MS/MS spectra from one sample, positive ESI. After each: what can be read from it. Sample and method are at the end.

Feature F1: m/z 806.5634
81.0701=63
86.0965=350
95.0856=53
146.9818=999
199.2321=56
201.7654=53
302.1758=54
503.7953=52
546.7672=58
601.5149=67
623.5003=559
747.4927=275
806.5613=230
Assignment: Tentative composition C44H82NNaO8P+. Likely class: Glycerophospholipids. It comes off at 435 s.
Annotated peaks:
- m/z 81.0701 C6H9+
- m/z 86.0965 C5H12N+
- m/z 95.0856 C7H11+
- m/z 146.9818 C2H5NaO4P+
- m/z 302.1758 C18H24NO3+
- m/z 747.4927 C41H73NaO8P+ (C3H9N lost)
- m/z 806.5613 C44H82NNaO8P+ precursor

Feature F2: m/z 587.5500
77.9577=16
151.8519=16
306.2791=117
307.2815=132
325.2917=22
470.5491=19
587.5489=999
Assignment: Ion formula C36H72N2NaO2+; adduct and structure open. This ion alone may not settle the call. It comes off at 439 s.

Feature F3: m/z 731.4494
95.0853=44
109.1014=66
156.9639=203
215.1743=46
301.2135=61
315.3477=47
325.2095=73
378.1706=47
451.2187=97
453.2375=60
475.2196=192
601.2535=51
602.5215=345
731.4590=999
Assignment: Low-mass fragments fit 109.1014 C8H13+, 95.0853 C7H11+. It comes off at 450 s.

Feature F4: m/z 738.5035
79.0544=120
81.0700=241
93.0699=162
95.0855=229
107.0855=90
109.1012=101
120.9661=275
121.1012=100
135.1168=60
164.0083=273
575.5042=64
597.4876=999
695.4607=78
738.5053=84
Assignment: Likely the lipid PE 34:2 (C39H74NO8P, [M+Na]+). This ion alone may not settle the call. It comes off at 461 s.
Annotated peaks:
- m/z 79.0544 C6H7+
- m/z 81.0700 C6H9+
- m/z 93.0699 C7H9+
- m/z 95.0855 C7H11+
- m/z 107.0855 C8H11+
- m/z 109.1012 C8H13+
- m/z 121.1012 C9H13+
- m/z 135.1168 C10H15+
- m/z 164.0083 C2H8NNaO4P+
- m/z 695.4607 C37H69NaO8P+ (C2H5N lost)
- m/z 738.5053 C39H74NNaO8P+ precursor

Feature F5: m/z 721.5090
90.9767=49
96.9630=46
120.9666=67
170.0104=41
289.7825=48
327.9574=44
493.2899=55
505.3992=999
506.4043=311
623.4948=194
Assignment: Tentative composition C44H70N2O4P+. This ion alone may not settle the call. It comes off at 462 s.

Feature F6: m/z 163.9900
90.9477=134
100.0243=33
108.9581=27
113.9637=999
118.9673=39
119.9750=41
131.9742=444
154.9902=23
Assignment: Reads as inorganic or metal-containing ion. It comes off at 466 s.

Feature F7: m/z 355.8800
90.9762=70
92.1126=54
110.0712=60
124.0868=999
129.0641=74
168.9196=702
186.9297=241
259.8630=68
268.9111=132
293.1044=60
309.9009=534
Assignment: Reads as inorganic or metal-containing ion. It comes off at 467 s.

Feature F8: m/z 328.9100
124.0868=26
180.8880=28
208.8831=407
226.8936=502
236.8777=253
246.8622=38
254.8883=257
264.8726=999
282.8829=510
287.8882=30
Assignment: Reads as inorganic or metal-containing ion. It comes off at 468 s.

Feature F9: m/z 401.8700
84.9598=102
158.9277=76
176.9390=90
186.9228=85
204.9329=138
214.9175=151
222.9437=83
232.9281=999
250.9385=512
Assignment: Reads as inorganic or metal-containing ion. It comes off at 470 s.

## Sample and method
Organism or sample type: Zea mays
Instrument: Q-Exactive
Preparation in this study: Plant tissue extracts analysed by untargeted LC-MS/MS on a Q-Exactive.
Treatment: uninoculated control
Material: seed
Time: time point T3
Project: Corn Time Laps II
Keywords: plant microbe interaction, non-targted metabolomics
